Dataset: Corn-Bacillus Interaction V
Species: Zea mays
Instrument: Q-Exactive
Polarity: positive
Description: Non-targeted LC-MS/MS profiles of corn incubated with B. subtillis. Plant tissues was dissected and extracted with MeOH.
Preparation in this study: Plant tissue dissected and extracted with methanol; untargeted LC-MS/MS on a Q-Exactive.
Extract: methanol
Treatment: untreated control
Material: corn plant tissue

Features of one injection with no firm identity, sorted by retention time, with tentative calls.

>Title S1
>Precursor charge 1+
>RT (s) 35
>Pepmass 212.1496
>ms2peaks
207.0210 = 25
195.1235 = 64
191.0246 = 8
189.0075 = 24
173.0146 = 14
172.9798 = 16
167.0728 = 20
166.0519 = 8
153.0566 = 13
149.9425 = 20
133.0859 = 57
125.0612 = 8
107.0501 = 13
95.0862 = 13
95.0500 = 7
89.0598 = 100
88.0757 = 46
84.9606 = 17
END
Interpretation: Ion formula probably C8H22NO5+. Estimated probability 0.86.
Fragment ions: 88.0757 C4H10NO+; 89.0598 C4H9O2+; 95.0500 C6H7O+; 95.0862 C7H11+; 107.0501 C7H7O+; 133.0859 C6H13O3+ loss of C2H9NO2; 195.1235 C8H19O5+ loss of NH3

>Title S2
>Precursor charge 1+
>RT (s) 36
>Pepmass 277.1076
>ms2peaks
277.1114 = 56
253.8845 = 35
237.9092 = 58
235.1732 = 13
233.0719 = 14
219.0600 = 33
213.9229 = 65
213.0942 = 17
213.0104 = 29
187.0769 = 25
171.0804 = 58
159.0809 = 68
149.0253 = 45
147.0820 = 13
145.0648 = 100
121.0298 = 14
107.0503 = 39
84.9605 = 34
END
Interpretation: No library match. No confident formula. Losses from the precursor: C5H8O4 to 145.0648. Small ions: 107.0503 C7H7O+.

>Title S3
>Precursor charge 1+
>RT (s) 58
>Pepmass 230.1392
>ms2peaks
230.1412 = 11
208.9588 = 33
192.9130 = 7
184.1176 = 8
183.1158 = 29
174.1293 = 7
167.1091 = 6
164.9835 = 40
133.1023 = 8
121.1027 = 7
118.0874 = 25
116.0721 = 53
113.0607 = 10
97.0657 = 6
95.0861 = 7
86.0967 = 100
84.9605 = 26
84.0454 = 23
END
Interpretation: Ion formula probably C11H20NO4+. Another ion of the same compound would help confirm this.

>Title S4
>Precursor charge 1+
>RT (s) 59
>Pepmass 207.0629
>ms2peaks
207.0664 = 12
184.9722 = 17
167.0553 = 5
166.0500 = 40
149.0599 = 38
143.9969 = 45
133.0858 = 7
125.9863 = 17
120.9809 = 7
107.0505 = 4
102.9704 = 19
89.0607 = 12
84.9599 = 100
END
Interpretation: Probably not a sample metabolite as such: calcium adduct ion, CaC5H15N2O4+. Estimated probability 0.87.

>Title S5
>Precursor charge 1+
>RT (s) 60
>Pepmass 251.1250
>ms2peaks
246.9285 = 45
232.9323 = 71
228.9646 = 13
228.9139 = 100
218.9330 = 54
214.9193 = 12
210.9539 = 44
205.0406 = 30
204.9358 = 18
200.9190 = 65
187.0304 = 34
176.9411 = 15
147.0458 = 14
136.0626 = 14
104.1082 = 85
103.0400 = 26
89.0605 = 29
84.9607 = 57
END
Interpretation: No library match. No confident formula. Small ions: 104.1082 C5H14NO+, 89.0605 C4H9O2+.

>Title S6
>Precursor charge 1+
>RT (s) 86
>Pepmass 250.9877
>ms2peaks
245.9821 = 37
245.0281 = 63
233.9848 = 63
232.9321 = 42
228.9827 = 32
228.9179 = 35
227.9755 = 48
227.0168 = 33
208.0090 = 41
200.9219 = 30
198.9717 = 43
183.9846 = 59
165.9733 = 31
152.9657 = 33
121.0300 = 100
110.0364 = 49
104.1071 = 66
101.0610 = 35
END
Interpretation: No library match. No confident formula.

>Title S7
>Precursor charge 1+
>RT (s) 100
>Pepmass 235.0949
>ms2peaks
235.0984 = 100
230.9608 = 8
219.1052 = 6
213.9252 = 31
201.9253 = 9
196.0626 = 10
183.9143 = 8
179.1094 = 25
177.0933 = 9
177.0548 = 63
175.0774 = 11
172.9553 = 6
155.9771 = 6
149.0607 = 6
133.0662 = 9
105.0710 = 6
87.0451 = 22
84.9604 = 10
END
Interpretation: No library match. No confident formula. Small ions: 105.0710 C8H9+, 87.0451 C4H7O2+.

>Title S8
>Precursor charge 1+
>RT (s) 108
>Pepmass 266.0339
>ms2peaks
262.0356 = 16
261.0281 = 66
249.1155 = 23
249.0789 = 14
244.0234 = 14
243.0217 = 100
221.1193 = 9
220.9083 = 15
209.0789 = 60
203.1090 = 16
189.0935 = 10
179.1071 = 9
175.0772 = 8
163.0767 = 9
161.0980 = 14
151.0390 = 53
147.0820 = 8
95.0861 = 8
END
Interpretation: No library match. No confident formula.
